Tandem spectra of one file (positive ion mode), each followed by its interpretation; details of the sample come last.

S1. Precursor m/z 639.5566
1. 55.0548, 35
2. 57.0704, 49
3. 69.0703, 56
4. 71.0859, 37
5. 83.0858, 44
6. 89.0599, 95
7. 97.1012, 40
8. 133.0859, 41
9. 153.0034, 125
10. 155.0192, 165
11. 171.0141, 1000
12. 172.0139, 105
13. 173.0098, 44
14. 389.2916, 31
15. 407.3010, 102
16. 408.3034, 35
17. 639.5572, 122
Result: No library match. Formula: undetermined. Fragments with one fitting formula: 89.0599 C4H9O2+, 69.0703 C5H9+. It comes off at 323 s.

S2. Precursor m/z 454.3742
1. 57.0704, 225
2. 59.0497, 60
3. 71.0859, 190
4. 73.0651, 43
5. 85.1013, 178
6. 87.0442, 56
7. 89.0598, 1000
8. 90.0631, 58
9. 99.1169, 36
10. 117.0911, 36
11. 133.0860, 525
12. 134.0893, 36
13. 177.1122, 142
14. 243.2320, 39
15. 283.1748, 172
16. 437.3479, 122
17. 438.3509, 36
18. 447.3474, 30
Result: [M+NH4]+ of C23H48O7; a weak lead is CCCCCCCCCCCOCCOCCOCCOCCOCCOCCO or something close to it. Likely class: Organooxygen compounds. It comes off at 324 s.
Assigned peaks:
- 57.0704 C4H9+
- 59.0497 C3H7O+
- 71.0859 C5H11+
- 73.0651 C4H9O+
- 85.1013 C6H13+
- 87.0442 C4H7O2+
- 89.0598 C4H9O2+
- 133.0860 C6H13O3+
- 177.1122 C8H17O4+
- 283.1748 C12H27O7+
- 437.3479 C23H49O7+ loss of NH3
Structure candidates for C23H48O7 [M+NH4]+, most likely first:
- CCCCCCCCCCCOCCOCCOCCOCCOCCOCCO: 67%
- something else: 33%

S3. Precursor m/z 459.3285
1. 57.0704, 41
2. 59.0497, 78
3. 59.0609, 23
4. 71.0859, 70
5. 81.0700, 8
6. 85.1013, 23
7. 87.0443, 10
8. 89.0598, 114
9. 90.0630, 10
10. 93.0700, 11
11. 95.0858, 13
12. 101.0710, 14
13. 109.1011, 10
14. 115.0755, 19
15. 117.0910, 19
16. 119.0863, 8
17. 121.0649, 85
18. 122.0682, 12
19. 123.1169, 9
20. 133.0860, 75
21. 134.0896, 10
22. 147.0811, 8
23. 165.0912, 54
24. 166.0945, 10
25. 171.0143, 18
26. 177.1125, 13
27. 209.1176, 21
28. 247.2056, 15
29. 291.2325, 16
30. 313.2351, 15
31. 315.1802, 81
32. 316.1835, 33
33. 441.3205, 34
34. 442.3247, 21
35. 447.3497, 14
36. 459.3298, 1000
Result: [M+Na]+ of C23H48O7; a weak lead is CCCCCCCCCCCOCCOCCOCCOCCOCCOCCO or something close to it. Likely class: Organooxygen compounds. Another ion of the same compound would help confirm this. It comes off at 324 s.
Assigned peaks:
- 57.0704 C4H9+
- 59.0497 C3H7O+
- 71.0859 C5H11+
- 81.0700 C6H9+
- 85.1013 C6H13+
- 87.0443 C4H7O2+
- 89.0598 C4H9O2+
- 93.0700 C7H9+
- 95.0858 C7H11+
- 109.1011 C8H13+
- 115.0755 C6H11O2+
- 117.0910 C6H13O2+
- 119.0863 C9H11+
- 121.0649 C8H9O+
- 123.1169 C9H15+
- 133.0860 C6H13O3+
- 147.0811 C10H11O+
- 165.0912 C10H13O2+
- 177.1125 C8H17O4+
- 209.1176 C12H17O3+
- 247.2056 C17H27O+
- 313.2351 C16H34NaO4+
- 441.3205 C23H46NaO6+ loss of H2O
- 459.3298 C23H48NaO7+ (precursor)

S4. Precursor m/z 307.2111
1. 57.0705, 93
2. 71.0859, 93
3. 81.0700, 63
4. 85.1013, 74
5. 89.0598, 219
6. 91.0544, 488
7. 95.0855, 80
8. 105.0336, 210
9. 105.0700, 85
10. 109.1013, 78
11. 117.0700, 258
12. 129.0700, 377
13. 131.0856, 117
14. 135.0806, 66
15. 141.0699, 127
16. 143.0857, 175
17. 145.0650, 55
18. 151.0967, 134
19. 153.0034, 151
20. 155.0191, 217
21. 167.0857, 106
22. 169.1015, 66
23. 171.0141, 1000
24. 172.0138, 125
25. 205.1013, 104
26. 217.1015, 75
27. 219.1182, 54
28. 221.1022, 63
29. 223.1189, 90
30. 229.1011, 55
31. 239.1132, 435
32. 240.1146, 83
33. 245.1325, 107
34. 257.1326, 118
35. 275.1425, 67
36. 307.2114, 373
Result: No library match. Formula: undetermined. Fragments with one fitting formula: 131.0856 C10H11+, 117.0700 C9H9+, 109.1013 C8H13+, 105.0700 C8H9+, 95.0855 C7H11+, 91.0544 C7H7+, 89.0598 C4H9O2+, 85.1013 C6H13+, 81.0700 C6H9+, 71.0859 C5H11+, 57.0705 C4H9+. Often a marker: 91.0544 (benzyl or tropylium), 89.0598 (polyethylene glycol unit); isomers are possible. It comes off at 326 s.

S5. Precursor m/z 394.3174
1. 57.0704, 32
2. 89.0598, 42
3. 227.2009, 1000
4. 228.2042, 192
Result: C20H44NO6+; most likely C20H40O6 as [M+NH4]+. No structure assigned. Much of the strong signal is not assigned to this ion. It comes off at 326 s.

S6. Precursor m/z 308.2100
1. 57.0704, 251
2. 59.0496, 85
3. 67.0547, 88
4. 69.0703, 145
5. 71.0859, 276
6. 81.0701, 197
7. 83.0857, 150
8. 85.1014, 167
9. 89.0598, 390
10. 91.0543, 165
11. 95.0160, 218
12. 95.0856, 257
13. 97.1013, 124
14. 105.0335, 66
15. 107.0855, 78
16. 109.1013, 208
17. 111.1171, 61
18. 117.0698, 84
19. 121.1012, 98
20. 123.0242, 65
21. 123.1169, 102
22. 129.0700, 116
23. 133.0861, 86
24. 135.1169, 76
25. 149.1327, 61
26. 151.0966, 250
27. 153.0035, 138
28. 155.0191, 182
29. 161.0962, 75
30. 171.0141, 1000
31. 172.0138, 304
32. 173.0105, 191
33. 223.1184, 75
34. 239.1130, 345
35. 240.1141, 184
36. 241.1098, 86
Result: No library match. Formula: undetermined. Fragments with one fitting formula: 149.1327 C11H17+, 135.1169 C10H15+, 129.0700 C10H9+, 123.1169 C9H15+, 121.1012 C9H13+, 117.0698 C9H9+, 111.1171 C8H15+, 109.1013 C8H13+, 107.0855 C8H11+, 97.1013 C7H13+, 95.0856 C7H11+, 91.0543 C7H7+, 89.0598 C4H9O2+, 85.1014 C6H13+, 83.0857 C6H11+, 81.0701 C6H9+, 71.0859 C5H11+, 69.0703 C5H9+, 67.0547 C5H7+, 59.0496 C3H7O+, 57.0704 C4H9+. Often a marker: 91.0543 (benzyl or tropylium), 89.0598 (polyethylene glycol unit); isomers are possible. It comes off at 325 s.

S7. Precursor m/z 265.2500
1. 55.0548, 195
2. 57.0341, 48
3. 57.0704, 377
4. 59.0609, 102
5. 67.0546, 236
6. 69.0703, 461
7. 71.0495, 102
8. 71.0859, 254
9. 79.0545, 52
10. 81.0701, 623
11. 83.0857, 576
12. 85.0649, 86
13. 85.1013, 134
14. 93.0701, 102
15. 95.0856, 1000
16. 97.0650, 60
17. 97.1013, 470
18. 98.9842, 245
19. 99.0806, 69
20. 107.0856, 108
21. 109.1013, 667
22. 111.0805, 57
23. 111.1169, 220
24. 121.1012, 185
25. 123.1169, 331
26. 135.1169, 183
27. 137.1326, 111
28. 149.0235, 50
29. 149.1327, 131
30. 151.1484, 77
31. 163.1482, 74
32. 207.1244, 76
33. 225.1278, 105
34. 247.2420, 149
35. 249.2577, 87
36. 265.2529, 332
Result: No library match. Ranked ion formulas (unconfirmed): C16H34NaO+ (score 0.12, explains 93%). Fragments with one fitting formula: 85.1013 C6H13+, 71.0859 C5H11+, 59.0609 C2H7N2+, 57.0704 C4H9+, 55.0548 C4H7+. It comes off at 325 s.

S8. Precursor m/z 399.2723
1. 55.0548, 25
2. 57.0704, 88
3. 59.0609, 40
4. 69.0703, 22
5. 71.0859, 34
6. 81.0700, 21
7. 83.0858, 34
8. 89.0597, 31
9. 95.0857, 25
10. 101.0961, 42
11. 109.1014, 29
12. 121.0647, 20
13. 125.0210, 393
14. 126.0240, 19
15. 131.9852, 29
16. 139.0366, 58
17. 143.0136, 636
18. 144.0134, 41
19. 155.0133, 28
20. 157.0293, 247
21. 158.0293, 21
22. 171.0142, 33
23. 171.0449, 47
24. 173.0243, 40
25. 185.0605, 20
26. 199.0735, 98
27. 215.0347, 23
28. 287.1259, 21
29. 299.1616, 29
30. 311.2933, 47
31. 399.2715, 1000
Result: Ion formula C20H40NaO6+; adduct and structure open. Another ion of the same compound would help confirm this. It comes off at 327 s.

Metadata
MS platform: Q Exactive
Preparation in this study: Thermo Vanquish UHPLC coupled to Q Exactive, data-dependent acquisition, positive ionisation mode.
Run details: method: Q Exactive, Vanquish, DDA, positive mode
Project: cyclic peptide 94NPD2 - positive mode
Accession: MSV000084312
